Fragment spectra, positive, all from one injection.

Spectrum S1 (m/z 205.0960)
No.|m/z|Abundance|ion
1|118.0644|4|
2|132.0797|3|
3|144.0789|4|C10H10N+ loss of CH3NO2
4|146.0583|20|C9H8NO+ loss of C2H5NO
5|159.0933|3|
6|170.0584|3|
7|188.0702|100|C11H10NO2+ loss of NH3
8|189.0739|12|
9|205.0983|29|precursor
-> [M+H]+ of C11H12N2O2, probably Tryptophan, NC(Cc1c[nH]c2ccccc12)C(=O)O. Likely class: Indoles and derivatives. Elutes at 1.4 min.
Chance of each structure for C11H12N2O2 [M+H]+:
Tryptophan, NC(Cc1c[nH]c2ccccc12)C(=O)O (82%)
none of these (18%)

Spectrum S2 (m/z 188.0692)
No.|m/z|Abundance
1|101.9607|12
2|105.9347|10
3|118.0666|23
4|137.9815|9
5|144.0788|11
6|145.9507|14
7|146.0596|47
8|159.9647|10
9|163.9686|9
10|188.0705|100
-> Best ion formula, uncertain: C11H10NO2+. Elutes at 1.4 min.

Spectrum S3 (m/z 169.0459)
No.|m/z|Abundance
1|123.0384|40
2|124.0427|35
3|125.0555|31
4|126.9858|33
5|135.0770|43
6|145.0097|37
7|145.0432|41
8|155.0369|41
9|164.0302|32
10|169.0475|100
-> The ion is C6H10NaO4+. Another ion of the same compound would help confirm this. Much of the strong signal is not assigned to this ion. Elutes at 1.4 min.

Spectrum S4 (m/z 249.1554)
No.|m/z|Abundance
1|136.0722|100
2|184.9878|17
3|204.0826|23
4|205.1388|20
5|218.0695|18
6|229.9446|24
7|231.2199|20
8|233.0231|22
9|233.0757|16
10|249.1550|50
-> Best ion formula, uncertain: C12H22N2NaO2+. This scan alone may not settle the call. Much of the strong signal is not assigned to this ion. Elutes at 1.5 min.

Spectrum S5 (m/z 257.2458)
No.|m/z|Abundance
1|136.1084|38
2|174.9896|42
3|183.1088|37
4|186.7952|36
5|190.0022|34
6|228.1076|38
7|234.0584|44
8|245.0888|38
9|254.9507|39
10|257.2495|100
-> Best ion formula, uncertain: C16H33O2+. This scan alone may not settle the call. Much of the strong signal is not assigned to this ion. Elutes at 1.7 min.

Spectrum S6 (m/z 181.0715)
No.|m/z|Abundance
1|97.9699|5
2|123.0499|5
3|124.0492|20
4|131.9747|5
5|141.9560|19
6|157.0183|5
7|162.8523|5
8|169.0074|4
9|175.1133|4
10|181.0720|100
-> Best ion formula, uncertain: C7H9N4O2+. This scan alone may not settle the call. Elutes at 1.8 min.

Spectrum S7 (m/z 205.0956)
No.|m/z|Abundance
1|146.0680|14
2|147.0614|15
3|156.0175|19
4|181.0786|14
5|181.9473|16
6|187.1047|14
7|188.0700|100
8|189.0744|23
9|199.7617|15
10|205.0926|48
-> Best ion formula, uncertain: C11H13N2O2+. Much of the strong signal is not assigned to this ion. Elutes at 1.9 min.

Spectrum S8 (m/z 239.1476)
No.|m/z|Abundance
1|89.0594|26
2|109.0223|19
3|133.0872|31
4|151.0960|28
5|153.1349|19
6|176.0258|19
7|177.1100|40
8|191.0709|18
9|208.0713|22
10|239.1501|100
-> Best ion formula, uncertain: C10H23O6+. This scan alone may not settle the call. Much of the strong signal is not assigned to this ion. Elutes at 2.0 min.

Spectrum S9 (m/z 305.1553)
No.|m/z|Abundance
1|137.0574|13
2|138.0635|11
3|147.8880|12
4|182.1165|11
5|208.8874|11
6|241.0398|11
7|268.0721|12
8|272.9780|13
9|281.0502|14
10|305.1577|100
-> Best ion formula, uncertain: C12H26NaO7+. Another ion of the same compound would help confirm this. Elutes at 2.0 min.

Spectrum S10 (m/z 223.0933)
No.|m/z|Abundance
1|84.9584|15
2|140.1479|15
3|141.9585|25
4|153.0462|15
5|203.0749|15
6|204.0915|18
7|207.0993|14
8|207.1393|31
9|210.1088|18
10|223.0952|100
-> Best ion formula, uncertain: C10H16NaO4+. Another ion of the same compound would help confirm this. Much of the strong signal is not assigned to this ion. Elutes at 2.1 min.

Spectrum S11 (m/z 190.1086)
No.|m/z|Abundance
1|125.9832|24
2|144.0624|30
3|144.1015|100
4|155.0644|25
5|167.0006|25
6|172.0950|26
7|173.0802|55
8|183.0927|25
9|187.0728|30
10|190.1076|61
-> Best ion formula, uncertain: C8H16NO4+. Much of the strong signal is not assigned to this ion. Elutes at 2.1 min.

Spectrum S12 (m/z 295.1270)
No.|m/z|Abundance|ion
1|103.0548|31|C8H7+
2|120.0789|82|C8H10N+
3|136.0764|100|C8H10NO+
4|139.1458|30|
5|166.0864|68|C9H12NO2+
6|195.0887|30|
7|232.0948|38|C13H14NO3+ loss of CH5NO2
8|234.0764|30|C12H12NO4+ loss of C2H7NO
9|252.0794|34|
10|295.1267|89|precursor
-> Tentatively Glutamylphenylalanine, NC(CCC(=O)NC(Cc1ccccc1)C(=O)O)C(=O)O (C14H18N2O5, [M+H]+). This scan alone may not settle the call. Elutes at 2.1 min.
Chance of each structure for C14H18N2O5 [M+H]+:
Glutamylphenylalanine, NC(CCC(=O)NC(Cc1ccccc1)C(=O)O)C(=O)O (51%)
none of these (49%)

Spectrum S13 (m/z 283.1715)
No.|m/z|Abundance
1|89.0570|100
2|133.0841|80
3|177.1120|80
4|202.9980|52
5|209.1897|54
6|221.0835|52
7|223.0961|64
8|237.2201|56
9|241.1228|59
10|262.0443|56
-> The ion is C12H27O7+. This scan alone may not settle the call. Much of the strong signal is not assigned to this ion. Elutes at 2.1 min.

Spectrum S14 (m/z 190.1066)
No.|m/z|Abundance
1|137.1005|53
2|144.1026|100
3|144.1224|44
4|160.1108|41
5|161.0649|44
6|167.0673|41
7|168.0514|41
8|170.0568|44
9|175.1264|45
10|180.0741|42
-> Best ion formula, uncertain: C8H16NO4+. Much of the strong signal is not assigned to this ion. Elutes at 2.2 min.

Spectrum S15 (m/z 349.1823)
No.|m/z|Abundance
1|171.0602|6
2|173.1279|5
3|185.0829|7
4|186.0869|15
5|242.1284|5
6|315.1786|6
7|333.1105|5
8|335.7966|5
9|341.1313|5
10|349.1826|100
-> Best ion formula, uncertain: C14H30NaO8+. Another ion of the same compound would help confirm this. Elutes at 2.2 min.

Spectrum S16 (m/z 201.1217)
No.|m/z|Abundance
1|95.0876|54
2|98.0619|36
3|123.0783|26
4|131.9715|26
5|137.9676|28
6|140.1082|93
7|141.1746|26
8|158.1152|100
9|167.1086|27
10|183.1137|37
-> The ion is C9H17N2O3+. This scan alone may not settle the call. Much of the strong signal is not assigned to this ion. Elutes at 2.2 min.

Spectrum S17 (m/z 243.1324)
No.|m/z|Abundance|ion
1|86.0952|29|C5H12N+
2|129.0645|30|C5H9N2O2+
3|132.1016|42|C6H14NO2+
4|179.1047|14|
5|197.1292|100|C10H17N2O2+ loss of CH2O2
6|198.1349|20|
7|222.0820|16|
8|225.1233|17|C11H17N2O3+ loss of H2O
9|225.1527|25|
10|243.1329|91|precursor
-> C11H19N2O4+; most likely C11H18N2O4 as [M+H]+. No structure assigned. Likely class: Carboxylic acids and derivatives. Elutes at 2.4 min.
Chance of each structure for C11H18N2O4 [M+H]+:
Pyroglutamylleucine, CC(C)CC(NC(=O)C1CCC(=O)N1)C(=O)O (38%)
PyroglutamylIsoleucine, CCC(C)C(NC(=O)C1CCC(=O)N1)C(=O)O (16%)
2-[(5-oxopyrrolidine-2-carbonyl)amino]hexanoic acid, CCCCC(NC(=O)C1CCC(=O)N1)C(=O)O (4%)
none of these (42%)

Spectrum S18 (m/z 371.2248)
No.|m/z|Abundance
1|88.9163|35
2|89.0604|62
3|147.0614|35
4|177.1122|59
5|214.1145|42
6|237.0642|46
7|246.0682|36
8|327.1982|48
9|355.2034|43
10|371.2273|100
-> Best ion formula, uncertain: C16H35O9+. This scan alone may not settle the call. Much of the strong signal is not assigned to this ion. Elutes at 2.4 min.

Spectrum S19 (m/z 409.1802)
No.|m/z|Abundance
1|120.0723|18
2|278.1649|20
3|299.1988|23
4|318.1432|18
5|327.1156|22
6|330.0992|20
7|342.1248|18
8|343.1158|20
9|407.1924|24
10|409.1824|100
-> Best ion formula, uncertain: C16H34KO9+. Another ion of the same compound would help confirm this. Much of the strong signal is not assigned to this ion. Elutes at 2.4 min.

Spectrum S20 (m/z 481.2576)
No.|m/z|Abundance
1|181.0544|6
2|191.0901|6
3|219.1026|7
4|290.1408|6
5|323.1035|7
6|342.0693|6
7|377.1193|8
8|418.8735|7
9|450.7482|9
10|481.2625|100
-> Best ion formula, uncertain: C20H42NaO11+. Another ion of the same compound would help confirm this. Elutes at 2.5 min.

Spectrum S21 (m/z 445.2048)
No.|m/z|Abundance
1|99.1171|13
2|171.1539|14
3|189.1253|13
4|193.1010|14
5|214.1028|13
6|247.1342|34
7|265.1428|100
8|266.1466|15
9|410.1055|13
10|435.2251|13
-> The ion is C21H33O10+. This scan alone may not settle the call. Much of the strong signal is not assigned to this ion. Elutes at 2.5 min.

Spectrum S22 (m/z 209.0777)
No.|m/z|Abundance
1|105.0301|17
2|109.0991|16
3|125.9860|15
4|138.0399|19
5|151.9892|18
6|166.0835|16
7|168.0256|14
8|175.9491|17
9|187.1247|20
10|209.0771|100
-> Best ion formula, uncertain: C9H14NaO4+. Another ion of the same compound would help confirm this. Much of the strong signal is not assigned to this ion. Elutes at 2.6 min.

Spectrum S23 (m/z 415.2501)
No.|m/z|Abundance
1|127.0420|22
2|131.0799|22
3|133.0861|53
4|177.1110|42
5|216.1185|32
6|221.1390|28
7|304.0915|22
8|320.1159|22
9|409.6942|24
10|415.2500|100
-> Best ion formula, uncertain: C18H39O10+. This scan alone may not settle the call. Much of the strong signal is not assigned to this ion. Elutes at 2.6 min.

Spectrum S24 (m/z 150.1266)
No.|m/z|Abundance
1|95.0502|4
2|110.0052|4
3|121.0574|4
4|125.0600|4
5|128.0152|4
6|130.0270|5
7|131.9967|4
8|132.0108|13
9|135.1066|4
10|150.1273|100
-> Best ion formula, uncertain: C10H16N+. This scan alone may not settle the call. Elutes at 2.6 min.

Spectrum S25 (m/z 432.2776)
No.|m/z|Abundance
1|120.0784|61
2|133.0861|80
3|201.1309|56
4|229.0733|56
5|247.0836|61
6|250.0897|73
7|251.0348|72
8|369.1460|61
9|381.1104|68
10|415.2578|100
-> Best ion formula, uncertain: C18H42NO10+. This scan alone may not settle the call. Much of the strong signal is not assigned to this ion. Elutes at 2.6 min.

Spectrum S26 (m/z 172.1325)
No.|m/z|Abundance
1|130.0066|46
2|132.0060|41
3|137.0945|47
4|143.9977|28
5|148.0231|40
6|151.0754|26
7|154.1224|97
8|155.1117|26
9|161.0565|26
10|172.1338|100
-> The ion is C9H18NO2+. May be an in-source fragment. Much of the strong signal is not assigned to this ion. Elutes at 2.7 min.

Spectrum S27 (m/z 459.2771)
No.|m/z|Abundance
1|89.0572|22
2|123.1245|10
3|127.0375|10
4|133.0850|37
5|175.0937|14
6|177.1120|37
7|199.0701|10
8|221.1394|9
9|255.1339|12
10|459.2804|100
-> [M+H]+ of C20H42O11, probably decaethylene glycol, OCCOCCOCCOCCOCCOCCOCCOCCOCCOCCO. Elutes at 2.7 min.

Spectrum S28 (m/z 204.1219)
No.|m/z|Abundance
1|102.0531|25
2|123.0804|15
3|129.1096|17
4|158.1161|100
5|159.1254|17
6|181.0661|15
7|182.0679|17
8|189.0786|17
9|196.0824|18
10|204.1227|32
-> Best ion formula, uncertain: C9H18NO4+. Much of the strong signal is not assigned to this ion. Elutes at 2.7 min.

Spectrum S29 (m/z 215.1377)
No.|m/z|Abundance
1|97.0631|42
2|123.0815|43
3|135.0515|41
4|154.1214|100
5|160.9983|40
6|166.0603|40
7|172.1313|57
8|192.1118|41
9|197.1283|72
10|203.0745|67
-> The ion is C10H19N2O3+. This scan alone may not settle the call. Much of the strong signal is not assigned to this ion. Elutes at 2.7 min.

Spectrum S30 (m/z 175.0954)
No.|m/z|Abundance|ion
1|111.0793|28|C7H11O+ loss of CH2O2 + H2O
2|124.0450|8|
3|129.0843|8|
4|139.0764|10|C8H11O2+ loss of 2 H2O
5|142.0484|8|
6|157.0862|100|C8H13O3+ loss of H2O
7|158.0040|11|
8|165.0515|8|
9|173.0205|8|
10|175.0956|60|precursor
-> C8H15O4+; most likely C8H14O4 as [M+H]+. No structure assigned. Elutes at 2.8 min.
Chance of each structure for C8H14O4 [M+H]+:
Suberic acid, O=C(O)CCCCCCC(=O)O (10%)
1,5-dihydroxy-3-(hydroxymethyl)hept-2-en-4-one, CCC(O)C(=O)C(=CCO)CO (4%)
none of these (86%)

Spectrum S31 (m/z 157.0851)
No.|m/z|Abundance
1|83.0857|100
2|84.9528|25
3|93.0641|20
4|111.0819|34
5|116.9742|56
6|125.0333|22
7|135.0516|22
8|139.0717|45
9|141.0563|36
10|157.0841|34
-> Best ion formula, uncertain: C8H13O3+. Much of the strong signal is not assigned to this ion. Elutes at 2.8 min.

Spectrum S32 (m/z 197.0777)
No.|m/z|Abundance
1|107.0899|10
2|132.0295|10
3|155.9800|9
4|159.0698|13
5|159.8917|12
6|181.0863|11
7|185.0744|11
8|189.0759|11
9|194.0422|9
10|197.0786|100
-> Best ion formula, uncertain: C10H13O4+. This scan alone may not settle the call. Elutes at 2.8 min.

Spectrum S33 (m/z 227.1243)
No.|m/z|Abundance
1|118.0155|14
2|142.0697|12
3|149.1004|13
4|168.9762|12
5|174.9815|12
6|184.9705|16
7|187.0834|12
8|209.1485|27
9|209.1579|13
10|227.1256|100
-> The ion is C10H20NaO4+. Another ion of the same compound would help confirm this. Much of the strong signal is not assigned to this ion. Elutes at 2.8 min.

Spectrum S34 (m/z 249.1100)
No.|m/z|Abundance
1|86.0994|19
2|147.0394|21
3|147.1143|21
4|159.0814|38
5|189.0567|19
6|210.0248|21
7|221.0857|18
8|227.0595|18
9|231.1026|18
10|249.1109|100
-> Best ion formula, uncertain: C14H17O4+. This scan alone may not settle the call. Much of the strong signal is not assigned to this ion. Elutes at 2.8 min.

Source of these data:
Sample origin: Homo sapiens
Acquired on: maXis
Study design: Molecular traces left on hands and phones were sampled from volunteers, repeated 4 months after a first collection. The study asks how stable personal skin and lifestyle chemistry is on hands and phones over time.
Time: 4 months after first collection (Time2)
Material: hand skin swab
Extract: ethanol-water (1:1)
Method: maXis Impact, ESI positive
Title: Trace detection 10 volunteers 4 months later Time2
